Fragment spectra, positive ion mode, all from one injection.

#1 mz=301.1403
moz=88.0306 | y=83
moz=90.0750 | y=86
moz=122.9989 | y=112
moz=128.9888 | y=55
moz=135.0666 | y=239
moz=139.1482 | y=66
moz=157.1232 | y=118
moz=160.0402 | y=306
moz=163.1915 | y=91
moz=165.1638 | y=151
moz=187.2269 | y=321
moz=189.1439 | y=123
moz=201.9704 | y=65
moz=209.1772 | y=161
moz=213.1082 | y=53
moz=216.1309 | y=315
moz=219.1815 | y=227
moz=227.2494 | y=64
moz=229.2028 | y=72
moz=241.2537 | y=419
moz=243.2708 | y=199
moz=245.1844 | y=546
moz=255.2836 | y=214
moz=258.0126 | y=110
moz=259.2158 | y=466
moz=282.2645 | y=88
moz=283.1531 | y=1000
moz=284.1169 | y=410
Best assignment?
Best ion formula, uncertain: C16H22NaO4+. A better scan would help confirm this. Much of the strong signal is not assigned to this ion. tR 25.7 min.

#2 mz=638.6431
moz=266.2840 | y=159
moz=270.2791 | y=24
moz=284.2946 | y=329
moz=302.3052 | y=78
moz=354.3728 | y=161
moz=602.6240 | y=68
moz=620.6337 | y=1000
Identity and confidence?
Mass differences fit H2O to 620.6337. Probably Cer 41:0;O2, C41H83NO3, as [M+H]+. tR 25.2 min.

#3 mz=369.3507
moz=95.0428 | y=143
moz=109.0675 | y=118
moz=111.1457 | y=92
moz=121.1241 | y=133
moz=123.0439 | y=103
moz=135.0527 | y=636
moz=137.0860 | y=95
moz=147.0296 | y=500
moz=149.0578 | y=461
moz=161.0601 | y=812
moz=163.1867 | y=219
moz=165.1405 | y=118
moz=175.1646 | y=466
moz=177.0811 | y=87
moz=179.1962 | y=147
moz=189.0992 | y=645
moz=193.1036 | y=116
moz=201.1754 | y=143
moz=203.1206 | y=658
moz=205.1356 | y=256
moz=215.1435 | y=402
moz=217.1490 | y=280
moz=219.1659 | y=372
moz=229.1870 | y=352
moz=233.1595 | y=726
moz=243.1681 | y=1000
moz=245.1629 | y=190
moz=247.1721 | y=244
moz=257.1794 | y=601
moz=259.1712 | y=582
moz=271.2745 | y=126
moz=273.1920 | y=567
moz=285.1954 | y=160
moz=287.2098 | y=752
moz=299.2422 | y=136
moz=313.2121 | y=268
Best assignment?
Composition C27H45+; not identified further. A better scan would help confirm this. Much of the strong signal is not assigned to this ion. tR 25.7 min.

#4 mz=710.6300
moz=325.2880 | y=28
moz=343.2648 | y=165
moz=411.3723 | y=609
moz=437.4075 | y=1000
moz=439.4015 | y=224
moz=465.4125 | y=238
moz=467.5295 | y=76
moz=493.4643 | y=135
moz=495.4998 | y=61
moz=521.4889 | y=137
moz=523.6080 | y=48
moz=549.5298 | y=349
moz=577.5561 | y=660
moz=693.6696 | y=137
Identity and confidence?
Best ion formula, uncertain: C43H84NO6+. A better scan would help confirm this. tR 25.4 min.

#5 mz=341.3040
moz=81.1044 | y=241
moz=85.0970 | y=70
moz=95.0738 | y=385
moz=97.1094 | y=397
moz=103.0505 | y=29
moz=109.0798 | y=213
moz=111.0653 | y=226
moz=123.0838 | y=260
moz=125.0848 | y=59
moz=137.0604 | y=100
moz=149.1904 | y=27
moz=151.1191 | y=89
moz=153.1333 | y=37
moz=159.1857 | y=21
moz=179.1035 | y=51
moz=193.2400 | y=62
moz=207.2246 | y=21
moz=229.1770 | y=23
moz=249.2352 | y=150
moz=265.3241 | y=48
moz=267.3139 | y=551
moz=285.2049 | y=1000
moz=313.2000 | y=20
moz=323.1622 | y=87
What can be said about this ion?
Composition C21H41O3+; not identified further. A better scan would help confirm this. Much of the strong signal is not assigned to this ion. tR 25.1 min.

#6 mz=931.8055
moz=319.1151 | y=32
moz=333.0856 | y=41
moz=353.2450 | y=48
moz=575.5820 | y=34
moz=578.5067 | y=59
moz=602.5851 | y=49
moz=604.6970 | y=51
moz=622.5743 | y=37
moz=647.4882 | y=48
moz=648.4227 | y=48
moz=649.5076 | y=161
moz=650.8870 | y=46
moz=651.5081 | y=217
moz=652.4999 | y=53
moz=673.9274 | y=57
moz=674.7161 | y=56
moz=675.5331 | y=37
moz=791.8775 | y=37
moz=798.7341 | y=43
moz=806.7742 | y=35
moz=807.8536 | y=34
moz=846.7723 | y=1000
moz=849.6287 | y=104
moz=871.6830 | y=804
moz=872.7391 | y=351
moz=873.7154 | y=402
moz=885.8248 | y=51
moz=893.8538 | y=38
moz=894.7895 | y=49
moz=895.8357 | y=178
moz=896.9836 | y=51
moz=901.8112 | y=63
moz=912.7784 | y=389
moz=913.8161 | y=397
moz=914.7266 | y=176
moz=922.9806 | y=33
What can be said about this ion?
Best ion formula, uncertain: C57H107N2O7+. Another ion of the same compound would help confirm this. tR 25.9 min.

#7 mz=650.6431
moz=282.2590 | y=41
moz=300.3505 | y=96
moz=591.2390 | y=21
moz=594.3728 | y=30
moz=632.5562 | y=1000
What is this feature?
Composition C42H84NO3+; not identified further. A better scan would help confirm this. Much of the strong signal is not assigned to this ion. tR 25.4 min.

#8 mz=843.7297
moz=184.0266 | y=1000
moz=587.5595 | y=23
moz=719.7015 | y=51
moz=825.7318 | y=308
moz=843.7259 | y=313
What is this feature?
Composition C49H100N2O6P+; not identified further. A better scan would help confirm this. tR 25.2 min.

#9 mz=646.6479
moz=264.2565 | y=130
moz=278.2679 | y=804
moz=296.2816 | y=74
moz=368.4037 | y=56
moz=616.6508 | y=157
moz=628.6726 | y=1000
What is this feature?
Best ion formula, uncertain: C43H84NO2+. A better scan would help confirm this. Much of the strong signal is not assigned to this ion. tR 25.5 min.

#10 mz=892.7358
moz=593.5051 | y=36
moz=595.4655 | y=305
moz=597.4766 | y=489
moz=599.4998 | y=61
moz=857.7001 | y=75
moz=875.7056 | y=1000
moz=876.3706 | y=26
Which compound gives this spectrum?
Composition C57H98NO6+; not identified further. tR 26.0 min.

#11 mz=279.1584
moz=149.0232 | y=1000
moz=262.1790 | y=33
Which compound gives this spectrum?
C16H23O4+; most likely C16H22O4 as [M+H]+. No structure assigned. Class: Benzene and substituted derivatives. tR 25.7 min.
Possible structures for C16H22O4 [M+H]+ (probability): Diisobutyl phthalate, CC(C)COC(=O)c1ccccc1C(=O)OCC(C)C, p=0.11; Dibutyl phthalate, CCCCOC(=O)c1ccccc1C(=O)OCCCC, p=0.09; Octyl hydrogen phthalate, CCCCCCCCOC(=O)c1ccccc1C(=O)O, p=0.08; other, p=0.72

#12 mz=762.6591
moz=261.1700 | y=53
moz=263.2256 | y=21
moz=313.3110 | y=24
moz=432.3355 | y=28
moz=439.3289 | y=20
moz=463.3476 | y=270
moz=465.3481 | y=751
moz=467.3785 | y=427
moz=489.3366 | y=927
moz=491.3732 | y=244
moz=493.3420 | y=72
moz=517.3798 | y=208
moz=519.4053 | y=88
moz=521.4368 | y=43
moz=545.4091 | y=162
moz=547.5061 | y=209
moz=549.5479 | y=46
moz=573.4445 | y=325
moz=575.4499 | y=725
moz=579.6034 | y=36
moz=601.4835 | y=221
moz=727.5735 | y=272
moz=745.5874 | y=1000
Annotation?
Best ion formula, uncertain: C47H88NO6+. Much of the strong signal is not assigned to this ion. tR 25.6 min.

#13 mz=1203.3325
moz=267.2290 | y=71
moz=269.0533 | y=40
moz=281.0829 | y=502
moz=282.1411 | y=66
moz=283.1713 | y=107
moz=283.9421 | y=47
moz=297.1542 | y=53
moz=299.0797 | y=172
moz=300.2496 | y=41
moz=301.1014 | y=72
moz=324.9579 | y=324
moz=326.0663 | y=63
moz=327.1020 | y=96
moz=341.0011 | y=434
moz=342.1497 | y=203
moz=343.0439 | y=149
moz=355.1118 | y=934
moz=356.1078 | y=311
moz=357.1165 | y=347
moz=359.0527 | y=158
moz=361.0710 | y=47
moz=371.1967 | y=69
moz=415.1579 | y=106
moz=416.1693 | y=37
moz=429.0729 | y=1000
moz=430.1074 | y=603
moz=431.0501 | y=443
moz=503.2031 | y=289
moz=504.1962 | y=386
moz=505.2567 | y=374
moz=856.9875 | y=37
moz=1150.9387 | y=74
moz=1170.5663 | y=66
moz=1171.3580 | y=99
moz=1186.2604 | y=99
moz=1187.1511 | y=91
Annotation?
Likely siloxane background ion. A better scan would help confirm this. tR 25.9 min.

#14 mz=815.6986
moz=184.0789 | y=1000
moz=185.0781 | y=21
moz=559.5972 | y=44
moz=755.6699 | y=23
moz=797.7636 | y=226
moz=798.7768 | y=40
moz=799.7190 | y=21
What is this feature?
Best ion formula, uncertain: C47H96N2O6P+. A better scan would help confirm this. Much of the strong signal is not assigned to this ion. tR 25.4 min.

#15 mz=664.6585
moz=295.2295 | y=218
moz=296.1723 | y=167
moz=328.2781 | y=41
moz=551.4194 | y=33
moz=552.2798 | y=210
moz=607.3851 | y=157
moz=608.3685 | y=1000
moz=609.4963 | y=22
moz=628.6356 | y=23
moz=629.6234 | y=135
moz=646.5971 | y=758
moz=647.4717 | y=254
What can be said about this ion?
Mass differences fit H2O + NH3 to 629.6234. Composition C43H86NO3+; not identified further. A better scan would help confirm this. Much of the strong signal is not assigned to this ion. tR 25.7 min.

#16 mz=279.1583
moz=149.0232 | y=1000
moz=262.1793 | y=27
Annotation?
C16H23O4+; most likely C16H22O4 as [M+H]+. No structure assigned. Class: Benzene and substituted derivatives. tR 25.1 min.
Possible structures for C16H22O4 [M+H]+ (probability): Dibutyl phthalate, CCCCOC(=O)c1ccccc1C(=O)OCCCC, p=0.27; Diisobutyl phthalate, CC(C)COC(=O)c1ccccc1C(=O)OCC(C)C, p=0.07; Octyl hydrogen phthalate, CCCCCCCCOC(=O)c1ccccc1C(=O)O, p=0.07; other, p=0.59

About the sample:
Instrument: LTQ Velos ETD
Sample: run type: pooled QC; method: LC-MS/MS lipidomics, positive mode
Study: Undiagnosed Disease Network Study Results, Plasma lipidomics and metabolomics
